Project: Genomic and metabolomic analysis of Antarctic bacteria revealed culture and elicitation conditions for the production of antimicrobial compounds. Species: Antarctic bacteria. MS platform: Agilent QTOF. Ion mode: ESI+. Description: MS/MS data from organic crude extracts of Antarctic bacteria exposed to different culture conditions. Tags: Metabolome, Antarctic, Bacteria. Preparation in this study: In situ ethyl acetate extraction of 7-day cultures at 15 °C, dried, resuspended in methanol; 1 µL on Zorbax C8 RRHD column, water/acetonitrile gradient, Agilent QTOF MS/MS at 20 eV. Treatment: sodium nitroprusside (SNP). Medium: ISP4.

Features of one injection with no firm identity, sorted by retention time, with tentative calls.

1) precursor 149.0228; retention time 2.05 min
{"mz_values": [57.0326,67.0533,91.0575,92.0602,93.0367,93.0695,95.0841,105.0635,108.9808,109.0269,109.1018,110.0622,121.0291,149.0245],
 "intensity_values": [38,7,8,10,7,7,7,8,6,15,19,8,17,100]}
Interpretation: Ion formula probably C8H5O3+.

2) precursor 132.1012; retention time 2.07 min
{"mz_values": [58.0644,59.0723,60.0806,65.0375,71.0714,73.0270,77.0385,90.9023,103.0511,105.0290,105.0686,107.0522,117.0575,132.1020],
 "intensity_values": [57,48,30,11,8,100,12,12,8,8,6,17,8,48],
 "annotation": ["C3H8N+","","C3H10N+","C5H5+","","C3H5O2+","","","","","","","","C6H14NO2+ precursor"]}
Interpretation: Ion C6H14NO2+, likely [M+H]+ of C6H13NO2; structure open. (p = 0.87).
Structure candidates for C6H13NO2 [M+H]+, most likely first: 0.54 Beta-alanine betaine, C[N+](C)(C)CCC(=O)[O-]; 0.46 other

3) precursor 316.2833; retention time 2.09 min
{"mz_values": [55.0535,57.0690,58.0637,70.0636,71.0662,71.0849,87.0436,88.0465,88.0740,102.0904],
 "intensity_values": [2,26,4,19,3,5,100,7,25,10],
 "annotation": ["","C4H9+","","C4H8N+","","C5H11+","C4H7O2+","","C4H10NO+","C5H12NO+"]}
Interpretation: Composition C18H38NO3+; not identified further. This scan alone may not settle the call. (p = 0.96)

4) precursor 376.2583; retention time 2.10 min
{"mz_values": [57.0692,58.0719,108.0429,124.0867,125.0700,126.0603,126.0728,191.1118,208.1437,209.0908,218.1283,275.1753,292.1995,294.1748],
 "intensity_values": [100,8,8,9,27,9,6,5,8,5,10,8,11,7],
 "annotation": ["C4H9+","","C6H6NO+","C6H10N3+","C6H9N2O+","","","","C11H18N3O+","C10H13N2O3+","C12H16N3O+","C16H23N2O2+","C16H26N3O2+",""]}
Interpretation: Ion C21H34N3O3+, likely [M+H]+ of C21H33N3O3; structure open. (p = 0.78).
Structure candidates for C21H33N3O3 [M+H]+, most likely first: 0.27 CC(C)(C)C(=O)Nc1cc(NC(=O)C(C)(C)C)cc(NC(=O)C(C)(C)C)c1; 0.73 other

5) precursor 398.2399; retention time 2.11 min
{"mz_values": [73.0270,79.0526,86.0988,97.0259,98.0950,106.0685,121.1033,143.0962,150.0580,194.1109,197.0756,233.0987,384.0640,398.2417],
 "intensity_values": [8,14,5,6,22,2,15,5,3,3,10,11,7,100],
 "annotation": ["","","","C3H6NaO2+","C6H12N+","","","","","","","","","C21H33N3NaO3+ precursor"]}
Interpretation: Ion C21H33N3NaO3+, likely [M+Na]+ of C21H33N3O3; structure open. Another ion of the same compound would help confirm this. (p = 0.77)

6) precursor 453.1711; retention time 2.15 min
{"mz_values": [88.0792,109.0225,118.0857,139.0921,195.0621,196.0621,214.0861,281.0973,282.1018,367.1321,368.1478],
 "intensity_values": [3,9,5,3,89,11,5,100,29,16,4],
 "annotation": ["","","","","C8H12NaO4+","","","C12H18NaO6+","","C16H24NaO8+",""]}
Interpretation: Tentatively CC1CC(=O)OC(C)CC(=O)OC(C)CC(=O)OC(C)CC(=O)OC(C)CC(=O)O1 (C20H30O10, [M+Na]+). Likely class: Carboxylic acids and derivatives. (p = 0.51).
Structure candidates for C20H30O10 [M+Na]+, most likely first: 0.51 CC1CC(=O)OC(C)CC(=O)OC(C)CC(=O)OC(C)CC(=O)OC(C)CC(=O)O1; 0.04 CCC1OC(=O)C(CC)OC(=O)C(CC)OC(=O)C(CC)OC(=O)C(CC)OC1=O; 0.45 other

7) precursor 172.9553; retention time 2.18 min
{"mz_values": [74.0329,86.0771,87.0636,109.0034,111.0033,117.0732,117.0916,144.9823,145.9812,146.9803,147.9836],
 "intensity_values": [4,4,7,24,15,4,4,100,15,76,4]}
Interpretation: Reads as inorganic or metal-containing ion. (p = 0.80)

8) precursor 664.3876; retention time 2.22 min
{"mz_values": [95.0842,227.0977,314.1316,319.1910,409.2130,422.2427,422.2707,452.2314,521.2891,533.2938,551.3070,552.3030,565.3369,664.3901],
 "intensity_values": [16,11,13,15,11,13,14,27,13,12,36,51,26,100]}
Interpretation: Ion formula probably C31H55N5NaO9+. Another ion of the same compound would help confirm this. (p = 0.76)

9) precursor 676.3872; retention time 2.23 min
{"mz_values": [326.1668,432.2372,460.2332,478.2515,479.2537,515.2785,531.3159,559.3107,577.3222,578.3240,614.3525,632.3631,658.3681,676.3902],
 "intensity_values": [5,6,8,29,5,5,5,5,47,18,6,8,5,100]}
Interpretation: Ion formula probably C32H55N5NaO9+. Another ion of the same compound would help confirm this. (p = 0.67)

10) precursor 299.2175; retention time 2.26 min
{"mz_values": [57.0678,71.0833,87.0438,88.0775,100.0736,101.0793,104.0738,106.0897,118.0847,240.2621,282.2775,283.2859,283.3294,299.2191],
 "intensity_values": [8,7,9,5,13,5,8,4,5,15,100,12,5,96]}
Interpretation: Fragments with one fitting formula: 87.0438 C4H7O2+.

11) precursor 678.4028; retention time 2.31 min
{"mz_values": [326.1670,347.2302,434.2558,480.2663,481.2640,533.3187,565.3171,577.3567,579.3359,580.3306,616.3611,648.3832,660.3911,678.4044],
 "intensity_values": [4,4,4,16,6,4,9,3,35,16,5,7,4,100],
 "annotation": ["","","","","","","","","","","","","C32H55N5NaO8+","C32H57N5NaO9+ precursor"]}
Interpretation: Ion formula probably C32H57N5NaO9+. Another ion of the same compound would help confirm this. (p = 0.70)

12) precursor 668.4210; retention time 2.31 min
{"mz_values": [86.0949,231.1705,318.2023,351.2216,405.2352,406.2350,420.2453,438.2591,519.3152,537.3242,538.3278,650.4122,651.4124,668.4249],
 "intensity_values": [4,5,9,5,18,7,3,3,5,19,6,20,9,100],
 "annotation": ["C5H12N+","C11H23N2O3+","","C14H31N4O6+","","C21H32N3O5+","","C22H36N3O6+","","C27H45N4O7+","","C33H56N5O8+","","C33H58N5O9+ precursor"]}
Interpretation: Ion formula probably C33H58N5O9+. This scan alone may not settle the call. (p = 0.79).
Structure candidates for C33H57N5O9 [M+H]+, most likely first: 0.28 Stephensiolide F, CCCCCCC=CCCCC(=O)NC1C(=O)NC(CO)C(=O)NC(CO)C(=O)NC(C(C)C)C(=O)NC(C(C)CC)C(=O)OC1C; 0.72 other

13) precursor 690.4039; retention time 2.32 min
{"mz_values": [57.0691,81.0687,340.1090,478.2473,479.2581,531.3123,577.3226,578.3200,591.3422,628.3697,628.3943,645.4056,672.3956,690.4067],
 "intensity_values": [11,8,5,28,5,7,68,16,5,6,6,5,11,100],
 "annotation": ["C4H9+","","","","","","","","C30H47N4O8+","","","","C33H55N5NaO8+","C33H57N5NaO9+ precursor"]}
Interpretation: Ion C33H57N5NaO9+, likely [M+Na]+ of C33H57N5O9; structure open. Likely class: Peptidomimetics. This scan alone may not settle the call. (p = 0.92).
Structure candidates for C33H57N5O9 [M+Na]+, most likely first: 0.27 Stephensiolide F, CCCCCCC=CCCCC(=O)NC1C(=O)NC(CO)C(=O)NC(CO)C(=O)NC(C(C)C)C(=O)NC(C(C)CC)C(=O)OC1C; 0.73 other

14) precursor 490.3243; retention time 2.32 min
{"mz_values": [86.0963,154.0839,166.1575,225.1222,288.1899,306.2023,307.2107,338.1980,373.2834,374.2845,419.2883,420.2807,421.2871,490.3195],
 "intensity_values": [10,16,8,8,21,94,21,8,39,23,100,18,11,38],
 "annotation": ["C5H12N+","C6H13NNaO2+","","","","","","C18H28NO5+","","","","","C23H42NaO5+","C25H45N3NaO5+ precursor"]}
Interpretation: Ion C25H45N3NaO5+, likely [M+Na]+ of C25H45N3O5; structure open. (p = 0.71)

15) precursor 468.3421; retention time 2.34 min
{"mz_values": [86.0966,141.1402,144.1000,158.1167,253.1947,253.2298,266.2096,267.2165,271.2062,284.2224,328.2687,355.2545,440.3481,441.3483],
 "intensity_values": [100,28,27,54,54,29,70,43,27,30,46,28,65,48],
 "annotation": ["C5H12N+","","C7H14NO2+","C8H16NO2+","C19H25+","","C16H28NO2+","","","C16H30NO3+","","C19H35N2O4+","C24H46N3O4+",""]}
Interpretation: Ion C25H46N3O5+, likely [M+H]+ of C25H45N3O5; structure open. This scan alone may not settle the call. (p = 0.89).
Structure candidates for C25H45N3O5 [M+H]+, most likely first: 0.06 Beauverolide P, CCCCCCC(C)C1CC(=O)NC(C(C)C)C(=O)NC(C)C(=O)NC(CC(C)C)C(=O)O1; 0.03 CCCCCCCC1CC(=O)NC(CC(C)C)C(=O)NC(CC(C)C)C(=O)NC(C)C(=O)O1 (in silico); 0.03 Beauveriolide VIII, CCCCCCC(C)C1CC(=O)NC(C(C)C)C(=O)NC(C)C(=O)NC(C(C)CC)C(=O)O1; 0.03 CCCCCCCC1CC(=O)NC(CC(C)C)C(=O)NC(C)C(=O)NC(CC(C)C)C(=O)O1 (in silico); 0.85 other

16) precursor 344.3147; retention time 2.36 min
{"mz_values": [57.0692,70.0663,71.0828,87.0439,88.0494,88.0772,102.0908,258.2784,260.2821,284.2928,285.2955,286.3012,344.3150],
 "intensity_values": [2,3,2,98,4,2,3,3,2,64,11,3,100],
 "annotation": ["","","","C4H7O2+","","","","","","C18H38NO+","","","C20H42NO3+ precursor"]}
Interpretation: Ion C20H42NO3+, likely [M+H]+ of C20H41NO3; structure open. (p = 0.89).
Structure candidates for C20H41NO3 [M+H]+, most likely first: 0.19 CCCCCCCCCCCCCCN(CCO)CCOC(C)=O (in silico); 0.81 other

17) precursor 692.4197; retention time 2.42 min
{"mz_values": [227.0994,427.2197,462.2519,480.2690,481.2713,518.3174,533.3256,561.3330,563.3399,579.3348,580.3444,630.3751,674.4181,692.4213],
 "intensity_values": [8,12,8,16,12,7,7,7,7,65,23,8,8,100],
 "annotation": ["","","","","","","","","","","","C32H53N3NaO8+","","C33H59N5NaO9+ precursor"]}
Interpretation: Ion C33H59N5NaO9+, likely [M+Na]+ of C33H59N5O9; structure open. This scan alone may not settle the call. (p = 0.89).
Structure candidates for C33H59N5O9 [M+Na]+, most likely first: 0.34 Stephensiolide I, CCCCCCCCCCCC(=O)NC1C(=O)NC(CO)C(=O)NC(CO)C(=O)NC(C(C)C)C(=O)NC(C(C)CC)C(=O)OC1C; 0.66 other

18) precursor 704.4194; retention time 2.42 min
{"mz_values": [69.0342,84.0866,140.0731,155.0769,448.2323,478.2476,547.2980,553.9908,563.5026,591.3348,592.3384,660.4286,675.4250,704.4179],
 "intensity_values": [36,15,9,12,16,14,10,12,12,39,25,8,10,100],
 "annotation": ["C4H5O+","","","","","","","","","","","C33H59N5NaO7+","","C34H59N5NaO9+ precursor"]}
Interpretation: Ion formula probably C34H59N5NaO9+. Another ion of the same compound would help confirm this. (p = 0.77)

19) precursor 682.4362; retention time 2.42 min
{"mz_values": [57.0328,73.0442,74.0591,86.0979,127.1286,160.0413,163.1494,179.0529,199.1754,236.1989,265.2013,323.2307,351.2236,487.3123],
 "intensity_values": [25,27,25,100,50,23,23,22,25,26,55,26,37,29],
 "annotation": ["C3H5O+","","C3H8NO+","","","","","","","C15H26NO+","","","",""]}
Interpretation: Ion C34H60N5O9+, likely [M+H]+ of C34H59N5O9; structure open. This scan alone may not settle the call. (p = 0.70).
Structure candidates for C34H59N5O9 [M+H]+, most likely first: 0.27 Stephensiolide H, CCCCCCCC=CCCCC(=O)NC1C(=O)NC(CO)C(=O)NC(CO)C(=O)NC(C(C)C)C(=O)NC(C(C)CC)C(=O)OC1C; 0.73 other

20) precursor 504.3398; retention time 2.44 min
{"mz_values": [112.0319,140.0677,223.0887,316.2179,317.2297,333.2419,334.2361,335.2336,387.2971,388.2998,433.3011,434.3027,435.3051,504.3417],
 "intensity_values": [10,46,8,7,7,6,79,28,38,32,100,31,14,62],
 "annotation": ["","","","C13H31N3NaO4+","C17H33O5+","","","","","","","","","C26H47N3NaO5+ precursor"]}
Interpretation: Ion C26H47N3NaO5+, likely [M+Na]+ of C26H47N3O5; structure open. Another ion of the same compound would help confirm this. (p = 0.76)

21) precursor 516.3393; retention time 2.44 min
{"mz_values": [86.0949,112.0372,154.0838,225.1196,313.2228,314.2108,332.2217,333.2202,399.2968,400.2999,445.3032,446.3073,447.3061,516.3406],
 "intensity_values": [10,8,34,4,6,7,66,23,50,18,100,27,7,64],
 "annotation": ["C5H12N+","C3H7NNaO2+","C6H13NNaO2+","C9H18N2NaO3+","C18H30N2NaO+","","","C24H29O+","","","","","","C27H47N3NaO5+ precursor"]}
Interpretation: Ion C27H47N3NaO5+, likely [M+Na]+ of C27H47N3O5; structure open. (p = 0.73)

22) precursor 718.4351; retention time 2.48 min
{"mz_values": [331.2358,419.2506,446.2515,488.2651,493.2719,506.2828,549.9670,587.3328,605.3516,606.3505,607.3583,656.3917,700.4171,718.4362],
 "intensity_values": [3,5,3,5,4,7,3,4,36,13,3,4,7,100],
 "annotation": ["","","","","","","","","","","","","C35H59N5NaO8+","C35H61N5NaO9+ precursor"]}
Interpretation: Ion formula probably C35H61N5NaO9+. Another ion of the same compound would help confirm this. (p = 0.66)

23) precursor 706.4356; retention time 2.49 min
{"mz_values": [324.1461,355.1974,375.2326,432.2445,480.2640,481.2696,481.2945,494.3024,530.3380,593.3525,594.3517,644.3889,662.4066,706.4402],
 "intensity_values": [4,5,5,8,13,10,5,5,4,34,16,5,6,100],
 "annotation": ["","","","","","","","","","","","C33H55N3NaO8+","","C34H61N5NaO9+ precursor"]}
Interpretation: Ion C34H61N5NaO9+, likely [M+Na]+ of C34H61N5O9; structure open. Likely class: Peptidomimetics. This scan alone may not settle the call. (p = 0.92).
Structure candidates for C34H61N5O9 [M+Na]+, most likely first: 0.17 Stephensiolide K, CCCCCCCCCCCC(=O)NC1C(=O)NC(CO)C(=O)NC(CO)C(=O)NC(C(C)CC)C(=O)NC(C(C)CC)C(=O)OC1C; 0.03 CCCCCCC1CC(=O)NC(CC(C)C)C(=O)NC(CO)C(=O)NC(C(C)O)C(=O)NC(CC(C)C)C(=O)NC(C(C)CC)C(=O)O1 (in silico); 0.80 other

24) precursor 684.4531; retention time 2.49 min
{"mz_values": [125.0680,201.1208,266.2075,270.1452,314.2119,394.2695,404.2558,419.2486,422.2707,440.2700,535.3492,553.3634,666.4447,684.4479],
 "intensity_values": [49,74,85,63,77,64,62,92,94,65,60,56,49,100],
 "annotation": ["","","C11H28N3O4+","","C20H28NO2+","C21H36N3O4+","C22H34N3O4+","","","","","","C34H60N5O8+","C34H62N5O9+ precursor"]}
Interpretation: Ion C34H62N5O9+, likely [M+H]+ of C34H61N5O9; structure open. Likely class: Peptidomimetics. This scan alone may not settle the call. (p = 0.91).
Structure candidates for C34H61N5O9 [M+H]+, most likely first: 0.12 Stephensiolide K, CCCCCCCCCCCC(=O)NC1C(=O)NC(CO)C(=O)NC(CO)C(=O)NC(C(C)CC)C(=O)NC(C(C)CC)C(=O)OC1C; 0.88 other

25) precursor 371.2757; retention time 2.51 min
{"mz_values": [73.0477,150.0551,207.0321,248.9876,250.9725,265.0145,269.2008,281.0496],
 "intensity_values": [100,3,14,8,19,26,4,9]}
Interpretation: Reads as siloxane background ion. (p = 0.95)

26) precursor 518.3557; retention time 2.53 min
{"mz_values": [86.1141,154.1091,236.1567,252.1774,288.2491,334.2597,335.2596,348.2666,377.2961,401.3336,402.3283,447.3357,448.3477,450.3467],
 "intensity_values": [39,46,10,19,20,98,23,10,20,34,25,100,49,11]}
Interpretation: Candidate ion formulas, none certain: C29H48N3O5+ (score 0.12, explains 83%).

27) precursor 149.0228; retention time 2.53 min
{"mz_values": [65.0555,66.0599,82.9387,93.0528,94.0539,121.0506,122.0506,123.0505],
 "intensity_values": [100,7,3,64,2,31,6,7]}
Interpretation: Composition C8H5O3+; not identified further. This scan alone may not settle the call. Some main peaks are unassigned, so the spectrum may be mixed.

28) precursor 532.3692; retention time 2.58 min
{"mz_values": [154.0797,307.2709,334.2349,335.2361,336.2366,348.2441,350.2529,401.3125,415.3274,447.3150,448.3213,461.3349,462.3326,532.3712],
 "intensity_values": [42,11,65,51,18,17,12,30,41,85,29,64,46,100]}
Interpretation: Unknown.

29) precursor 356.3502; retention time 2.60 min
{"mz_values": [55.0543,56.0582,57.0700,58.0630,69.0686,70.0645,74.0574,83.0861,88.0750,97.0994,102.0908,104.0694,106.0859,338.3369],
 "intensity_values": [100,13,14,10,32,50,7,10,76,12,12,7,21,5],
 "annotation": ["C4H7+","","C4H9+","","C5H9+","C4H8N+","","C6H11+","C4H10NO+","C7H13+","C5H12NO+","C4H10NO2+","C4H12NO2+",""]}
Interpretation: [M+H]+ of C22H45NO2; a weak lead is n-oleyldiethanolamine, CCCCCCCCC=CCCCCCCCCN(CCO)CCO or something close to it. (p = 0.70).
Structure candidates for C22H45NO2 [M+H]+, most likely first: 0.70 n-oleyldiethanolamine, CCCCCCCCC=CCCCCCCCCN(CCO)CCO; 0.30 other
